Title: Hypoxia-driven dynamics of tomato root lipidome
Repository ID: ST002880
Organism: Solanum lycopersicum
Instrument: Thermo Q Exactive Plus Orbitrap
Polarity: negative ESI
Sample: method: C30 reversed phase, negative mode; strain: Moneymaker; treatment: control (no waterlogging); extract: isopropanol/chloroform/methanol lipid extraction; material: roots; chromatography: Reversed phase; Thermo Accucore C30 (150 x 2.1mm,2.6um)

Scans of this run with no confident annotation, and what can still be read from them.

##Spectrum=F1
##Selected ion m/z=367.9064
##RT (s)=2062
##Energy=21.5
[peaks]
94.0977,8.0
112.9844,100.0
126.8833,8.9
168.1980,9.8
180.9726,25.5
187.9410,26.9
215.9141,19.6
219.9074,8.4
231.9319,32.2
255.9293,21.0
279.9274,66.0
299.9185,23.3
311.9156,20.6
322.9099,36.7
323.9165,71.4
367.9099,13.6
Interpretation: Reads as inorganic or metal-containing ion.

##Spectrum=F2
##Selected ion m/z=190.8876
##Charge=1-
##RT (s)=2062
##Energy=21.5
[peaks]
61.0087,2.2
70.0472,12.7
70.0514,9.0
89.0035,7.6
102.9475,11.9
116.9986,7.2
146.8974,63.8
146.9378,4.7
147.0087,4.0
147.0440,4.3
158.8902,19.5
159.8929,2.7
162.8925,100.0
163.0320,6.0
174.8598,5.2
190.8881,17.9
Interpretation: Reads as inorganic or metal-containing ion.

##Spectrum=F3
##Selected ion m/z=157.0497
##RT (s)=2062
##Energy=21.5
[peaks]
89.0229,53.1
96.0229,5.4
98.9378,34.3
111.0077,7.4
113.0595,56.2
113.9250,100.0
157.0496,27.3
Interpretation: Reads as inorganic or metal-containing ion. A better scan would help confirm this. The spectrum may be mixed.

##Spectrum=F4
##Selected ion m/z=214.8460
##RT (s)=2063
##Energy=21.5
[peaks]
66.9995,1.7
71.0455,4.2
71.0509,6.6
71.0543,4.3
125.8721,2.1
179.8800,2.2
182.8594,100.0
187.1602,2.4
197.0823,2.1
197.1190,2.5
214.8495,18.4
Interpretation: Reads as inorganic or metal-containing ion. A better scan would help confirm this. The spectrum may be mixed.

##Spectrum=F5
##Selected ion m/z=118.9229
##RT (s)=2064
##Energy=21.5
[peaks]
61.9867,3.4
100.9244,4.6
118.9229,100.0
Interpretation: Reads as inorganic or metal-containing ion. A better scan would help confirm this. The spectrum may be mixed.

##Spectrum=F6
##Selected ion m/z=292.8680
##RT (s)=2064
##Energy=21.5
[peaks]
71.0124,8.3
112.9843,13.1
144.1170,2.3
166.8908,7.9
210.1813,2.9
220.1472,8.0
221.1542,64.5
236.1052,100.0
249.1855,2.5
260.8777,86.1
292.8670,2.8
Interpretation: Reads as inorganic or metal-containing ion. A better scan would help confirm this. The spectrum may be mixed.

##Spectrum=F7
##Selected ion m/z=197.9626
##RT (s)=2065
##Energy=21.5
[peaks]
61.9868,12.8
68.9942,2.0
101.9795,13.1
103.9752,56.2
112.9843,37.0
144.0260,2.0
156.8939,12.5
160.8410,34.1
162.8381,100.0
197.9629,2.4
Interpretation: Reads as inorganic or metal-containing ion. The spectrum may be mixed.

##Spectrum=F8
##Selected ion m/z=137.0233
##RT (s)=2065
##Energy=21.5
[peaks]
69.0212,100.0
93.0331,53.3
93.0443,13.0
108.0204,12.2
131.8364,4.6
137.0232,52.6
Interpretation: Neutral losses: CO2 to 93.0331.

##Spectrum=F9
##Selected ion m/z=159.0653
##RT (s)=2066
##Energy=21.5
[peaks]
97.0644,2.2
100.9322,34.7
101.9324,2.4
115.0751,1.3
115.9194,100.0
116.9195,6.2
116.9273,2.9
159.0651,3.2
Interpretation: Reads as inorganic or metal-containing ion. The spectrum may be mixed.

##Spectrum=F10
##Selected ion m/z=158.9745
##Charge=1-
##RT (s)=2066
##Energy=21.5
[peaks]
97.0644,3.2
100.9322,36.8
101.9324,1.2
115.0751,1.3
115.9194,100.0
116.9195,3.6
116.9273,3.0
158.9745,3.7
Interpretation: Reads as inorganic or metal-containing ion.

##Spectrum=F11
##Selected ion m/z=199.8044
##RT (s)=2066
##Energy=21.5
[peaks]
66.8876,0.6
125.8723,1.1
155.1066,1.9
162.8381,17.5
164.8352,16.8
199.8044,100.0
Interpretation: Reads as inorganic or metal-containing ion. A better scan would help confirm this.

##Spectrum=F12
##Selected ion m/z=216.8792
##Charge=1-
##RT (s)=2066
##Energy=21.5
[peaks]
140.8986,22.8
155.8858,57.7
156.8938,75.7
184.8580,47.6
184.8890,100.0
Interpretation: Reads as inorganic or metal-containing ion.

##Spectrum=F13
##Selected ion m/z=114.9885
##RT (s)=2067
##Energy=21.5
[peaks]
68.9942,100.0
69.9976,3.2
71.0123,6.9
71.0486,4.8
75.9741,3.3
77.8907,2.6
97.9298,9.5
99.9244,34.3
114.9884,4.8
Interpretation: Reads as inorganic or metal-containing ion. A better scan would help confirm this.

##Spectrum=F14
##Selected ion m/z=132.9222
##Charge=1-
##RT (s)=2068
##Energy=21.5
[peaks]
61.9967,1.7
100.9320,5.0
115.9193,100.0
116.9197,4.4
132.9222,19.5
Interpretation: Reads as inorganic or metal-containing ion. A better scan would help confirm this.

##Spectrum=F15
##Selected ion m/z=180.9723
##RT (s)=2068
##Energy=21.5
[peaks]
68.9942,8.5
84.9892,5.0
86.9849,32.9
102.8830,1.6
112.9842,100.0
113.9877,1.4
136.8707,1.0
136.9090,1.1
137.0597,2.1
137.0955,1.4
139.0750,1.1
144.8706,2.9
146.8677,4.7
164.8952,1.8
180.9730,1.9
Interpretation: Reads as inorganic or metal-containing ion.
